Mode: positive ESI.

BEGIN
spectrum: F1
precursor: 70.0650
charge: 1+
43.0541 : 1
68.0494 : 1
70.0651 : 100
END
The ion is C4H8N+. Possibly formed in the source. Confidence 0.99. Elutes at 11.0 min. Energy setting: 50.
Peaks:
  43.0541 = C3H7+
  70.0651 = precursor

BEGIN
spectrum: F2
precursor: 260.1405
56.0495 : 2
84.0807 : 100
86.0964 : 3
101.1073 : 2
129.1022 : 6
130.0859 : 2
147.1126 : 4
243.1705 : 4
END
Fragments with one fitting formula: 84.0807 C5H10N+. Candidate ion formulas, none certain: C12H23NO3P+, score 0.23. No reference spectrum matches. The spectrum may be mixed. Elutes at 11.0 min. Energy setting: 50.

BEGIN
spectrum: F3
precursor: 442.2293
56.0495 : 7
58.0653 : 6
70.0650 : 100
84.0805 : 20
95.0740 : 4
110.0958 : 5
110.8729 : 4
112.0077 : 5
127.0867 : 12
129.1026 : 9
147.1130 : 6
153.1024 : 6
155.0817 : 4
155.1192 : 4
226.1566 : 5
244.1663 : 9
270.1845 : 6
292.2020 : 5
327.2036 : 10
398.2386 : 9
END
Tentative composition C19H32N5O7+. Confidence 0.56. Elutes at 11.1 min. Energy setting: 50.
Peaks:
  56.0495 = C3H6N+
  58.0653 = C3H8N+
  70.0650 = C4H8N+
  84.0805 = C5H10N+
  110.0958 = C7H12N+
  127.0867 = C6H11N2O+
  129.1026 = C6H13N2O+
  147.1130 = C6H15N2O2+
  153.1024 = C8H13N2O+
  155.0817 = C7H11N2O2+
  292.2020 = C16H26N3O2+
  398.2386 = C18H32N5O5+

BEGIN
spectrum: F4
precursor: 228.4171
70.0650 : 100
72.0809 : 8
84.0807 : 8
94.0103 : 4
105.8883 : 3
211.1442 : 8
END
Formula: undetermined. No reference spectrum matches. The spectrum may be mixed. Elutes at 11.0 min. Energy setting: 50.

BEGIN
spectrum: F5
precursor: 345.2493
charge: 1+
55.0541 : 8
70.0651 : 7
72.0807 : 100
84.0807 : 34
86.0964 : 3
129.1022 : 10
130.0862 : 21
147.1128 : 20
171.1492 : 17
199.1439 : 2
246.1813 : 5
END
[M+H]+ of C16H32N4O4; a weak lead is valylvalyllysine, CC(C)C(N)C(=O)NC(C(=O)NC(CCCCN)C(=O)O)C(C)C or something close to it. Confidence 0.67. Elutes at 11.0 min. Energy setting: 50.
Ranked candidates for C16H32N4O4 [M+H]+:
  valylvalyllysine, CC(C)C(N)C(=O)NC(C(=O)NC(CCCCN)C(=O)O)C(C)C, p=0.67
  none of these, p=0.33
Peaks:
  55.0541 = C4H7+
  70.0651 = C4H8N+
  72.0807 = C4H10N+
  84.0807 = C5H10N+
  129.1022 = C6H13N2O+
  130.0862 = C6H12NO2+
  147.1128 = C6H15N2O2+
  171.1492 = C9H19N2O+
  246.1813 = C11H24N3O3+

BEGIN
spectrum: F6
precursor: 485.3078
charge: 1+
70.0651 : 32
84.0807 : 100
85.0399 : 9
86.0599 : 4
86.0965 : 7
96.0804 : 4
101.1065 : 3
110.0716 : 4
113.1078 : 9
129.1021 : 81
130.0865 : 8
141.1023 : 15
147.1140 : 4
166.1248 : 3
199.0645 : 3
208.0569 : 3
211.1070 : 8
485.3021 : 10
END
Tentative composition C22H41N6O6+. This scan alone may not settle the call. Confidence 0.84. Elutes at 11.1 min. Energy setting: 50.
Peaks:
  70.0651 = C4H8N+
  84.0807 = C5H10N+
  85.0399 = C3H5N2O+
  86.0965 = C5H12N+
  96.0804 = C6H10N+
  110.0716 = C5H8N3+
  113.1078 = C6H13N2+
  129.1021 = C6H13N2O+
  130.0865 = C6H12NO2+
  141.1023 = C7H13N2O+
  211.1070 = C10H15N2O3+
  485.3021 = precursor

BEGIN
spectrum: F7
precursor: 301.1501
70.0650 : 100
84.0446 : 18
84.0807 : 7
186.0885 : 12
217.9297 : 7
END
Likely Pro-Gln-Gly, NC(=O)CCC(NC(=O)C1CCCN1)C(=O)NCC(=O)O or a close isomer (C12H20N4O5, [M+H]+). This scan alone may not settle the call. Confidence 0.73. Elutes at 11.0 min. Energy setting: 50.
Ranked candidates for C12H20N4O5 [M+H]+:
  Pro-Gln-Gly, NC(=O)CCC(NC(=O)C1CCCN1)C(=O)NCC(=O)O, p=0.73
  none of these, p=0.27
Peaks:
  70.0650 = C4H8N+
  84.0446 = C4H6NO+
  84.0807 = C5H10N+

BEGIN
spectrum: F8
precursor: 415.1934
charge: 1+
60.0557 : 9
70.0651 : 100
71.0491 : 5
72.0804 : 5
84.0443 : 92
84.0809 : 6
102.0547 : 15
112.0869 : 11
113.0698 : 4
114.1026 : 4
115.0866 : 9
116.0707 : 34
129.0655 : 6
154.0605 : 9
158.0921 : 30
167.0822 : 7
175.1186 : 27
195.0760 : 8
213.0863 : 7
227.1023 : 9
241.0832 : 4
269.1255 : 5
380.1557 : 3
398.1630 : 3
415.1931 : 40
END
[M+H]+ of C16H26N6O7; a weak lead is NC(N)=NCCCC(NC(=O)C(CCC(=O)O)NC(=O)C1CCC(=O)N1)C(=O)O or something close to it. Class: Polypeptides. Confidence 0.63. Elutes at 11.1 min. Energy setting: 50.
Ranked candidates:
  NC(N)=NCCCC(NC(=O)C(CCC(=O)O)NC(=O)C1CCC(=O)N1)C(=O)O as [M+H]+, p=0.63
  glutamylglutamylarginine, NC(N)=NCCCC(NC(=O)C(CCC(=O)O)NC(=O)C(N)CCC(=O)O)C(=O)O as [M+H-H2O]+, p=0.10
  none of these, p=0.27
Peaks:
  70.0651 = C4H8N+
  71.0491 = C4H7O+
  72.0804 = C4H10N+
  84.0443 = C4H6NO+
  84.0809 = C5H10N+
  102.0547 = C4H8NO2+
  112.0869 = C5H10N3+
  115.0866 = C5H11N2O+
  116.0707 = C5H10NO2+
  129.0655 = C5H9N2O2+
  154.0605 = C6H8N3O2+
  158.0921 = C6H12N3O2+
  167.0822 = C8H11N2O2+
  175.1186 = C6H15N4O2+
  195.0760 = C9H11N2O3+
  213.0863 = C9H13N2O4+
  227.1023 = C10H15N2O4+
  415.1931 = precursor

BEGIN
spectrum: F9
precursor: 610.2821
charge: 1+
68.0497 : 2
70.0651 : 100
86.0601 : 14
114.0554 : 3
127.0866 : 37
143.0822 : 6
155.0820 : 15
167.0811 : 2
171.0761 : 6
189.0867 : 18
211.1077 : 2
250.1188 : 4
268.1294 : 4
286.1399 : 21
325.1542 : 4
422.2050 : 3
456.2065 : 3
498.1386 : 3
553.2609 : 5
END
[M+H]+ of C26H39N7O10; a weak lead is NCC(=O)N1CCCC1C(=O)N1CC(O)CC1C(=O)NCC(=O)N1CCCC1C(=O)N1CC(O)CC1C(=O)NCC(=O)O or something close to it. Class: Carboxylic acids and derivatives. Confidence 0.56. Elutes at 11.0 min. Energy setting: 50.
Ranked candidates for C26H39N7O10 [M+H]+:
  NCC(=O)N1CCCC1C(=O)N1CC(O)CC1C(=O)NCC(=O)N1CCCC1C(=O)N1CC(O)CC1C(=O)NCC(=O)O, p=0.56
  none of these, p=0.44
Peaks:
  70.0651 = C4H8N+
  86.0601 = C4H8NO+
  127.0866 = C6H11N2O+
  143.0822 = C6H11N2O2+
  155.0820 = C7H11N2O2+
  171.0761 = C7H11N2O3+
  189.0867 = C7H13N2O4+
  325.1542 = C19H21N2O3+
  553.2609 = C24H37N6O9+

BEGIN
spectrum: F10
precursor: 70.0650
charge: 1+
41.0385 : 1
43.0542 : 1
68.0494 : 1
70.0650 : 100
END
The ion is C4H8N+. Possibly formed in the source. Confidence 0.99. Elutes at 11.1 min. Energy setting: 50.
Peaks:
  41.0385 = C3H5+
  43.0542 = C3H7+
  70.0650 = precursor

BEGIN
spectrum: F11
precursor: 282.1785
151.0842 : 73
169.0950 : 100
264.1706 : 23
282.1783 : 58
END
Tentative composition C12H25N3NaO3+. Class: Carboxylic acids and derivatives. Confidence 0.89. Elutes at 11.0 min. Energy setting: 50.
Peaks:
  151.0842 = C6H12N2NaO+
  169.0950 = C6H14N2NaO2+
  282.1783 = precursor

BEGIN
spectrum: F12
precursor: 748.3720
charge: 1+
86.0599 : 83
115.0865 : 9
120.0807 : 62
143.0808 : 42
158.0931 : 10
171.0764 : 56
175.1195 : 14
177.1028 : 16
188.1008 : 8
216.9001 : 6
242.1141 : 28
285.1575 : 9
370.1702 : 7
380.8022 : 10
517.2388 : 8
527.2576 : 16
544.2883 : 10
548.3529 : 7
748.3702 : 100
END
Tentative composition C32H50N11O10+. Confidence 0.65. Elutes at 11.1 min. Energy setting: 50.
Peaks:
  86.0599 = C4H8NO+
  115.0865 = C5H11N2O+
  120.0807 = C8H10N+
  143.0808 = C6H11N2O2+
  158.0931 = C6H12N3O2+
  171.0764 = C7H11N2O3+
  175.1195 = C6H15N4O2+
  177.1028 = C10H13N2O+
  285.1575 = C13H17N8+
  370.1702 = C14H28NO10+
  527.2576 = C21H35N8O8+
  544.2883 = C26H38N7O6+
  748.3702 = precursor

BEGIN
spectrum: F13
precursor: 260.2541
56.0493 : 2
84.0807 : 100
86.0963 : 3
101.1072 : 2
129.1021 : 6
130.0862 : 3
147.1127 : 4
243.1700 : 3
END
Formula: undetermined. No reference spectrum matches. The spectrum may be mixed. Elutes at 11.0 min. Energy setting: 50.

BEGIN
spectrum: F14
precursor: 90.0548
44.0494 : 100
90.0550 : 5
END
Ion C3H8NO2+, likely [M+H]+ of C3H7NO2; structure open. This scan alone may not settle the call. Confidence 0.71. Elutes at 11.0 min. Energy setting: 50.
Ranked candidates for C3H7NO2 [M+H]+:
  Alanine, CC(N)C(=O)O, p=0.31
  beta-Alanine, NCCC(=O)O, p=0.04
  Sarcosine, CNCC(=O)O, p=0.04
  none of these, p=0.61
Peaks:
  44.0494 = C2H6N+
  90.0550 = precursor

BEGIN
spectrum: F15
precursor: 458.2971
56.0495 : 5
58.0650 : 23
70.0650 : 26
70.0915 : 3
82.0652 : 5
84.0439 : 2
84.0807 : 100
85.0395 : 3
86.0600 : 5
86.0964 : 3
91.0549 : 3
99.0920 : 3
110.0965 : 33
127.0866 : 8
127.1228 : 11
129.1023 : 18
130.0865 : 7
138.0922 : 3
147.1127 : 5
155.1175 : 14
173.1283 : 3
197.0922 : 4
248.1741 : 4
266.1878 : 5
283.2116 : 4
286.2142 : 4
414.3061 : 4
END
Candidate ion formulas, none certain: C21H40N5O6+, score 0.58. If right, neutral C21H39N5O6, [M+H]+. If C21H40N5O6+: fragment formulas: 414.3061 C20H40N5O4+, 197.0922 C9H13N2O3+, 155.1175 C8H15N2O+, 147.1127 C6H15N2O2+, 130.0865 C6H12NO2+, 129.1023 C6H13N2O+, 127.1228 C7H15N2+, 127.0866 C6H11N2O+, 110.0965 C7H12N+, 86.0600 C4H8NO+, 84.0807 C5H10N+, 82.0652 C5H8N+, 70.0650 C4H8N+, 58.0650 C3H8N+, 56.0495 C3H6N+. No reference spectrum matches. Elutes at 11.0 min. Energy setting: 50.

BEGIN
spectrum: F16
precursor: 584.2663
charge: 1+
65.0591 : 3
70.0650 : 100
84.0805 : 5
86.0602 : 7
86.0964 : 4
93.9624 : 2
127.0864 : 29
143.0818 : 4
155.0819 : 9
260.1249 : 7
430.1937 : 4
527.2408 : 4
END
Ion C24H38N7O10+, likely [M+H]+ of C24H37N7O10; structure open. Confidence 0.86. Elutes at 11.1 min. Energy setting: 50.
Ranked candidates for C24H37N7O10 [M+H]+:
  CC(NC(=O)CNC(=O)C1CC(O)CN1C(=O)CNC(=O)C1CC(O)CN1C(=O)C1CCCN1C(=O)CN)C(=O)O (in silico), p=0.13
  none of these, p=0.87
Peaks:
  70.0650 = C4H8N+
  84.0805 = C5H10N+
  86.0602 = C4H8NO+
  127.0864 = C6H11N2O+
  143.0818 = C6H11N2O2+
  155.0819 = C7H11N2O2+
  430.1937 = C17H28N5O8+

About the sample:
Species: Escherichia coli
Acquired on: Thermo Orbitrap Exploris 240
Dose: 4x MIC
Time: 4 h
Material: culture supernatant
Strain: clinical isolate
Project: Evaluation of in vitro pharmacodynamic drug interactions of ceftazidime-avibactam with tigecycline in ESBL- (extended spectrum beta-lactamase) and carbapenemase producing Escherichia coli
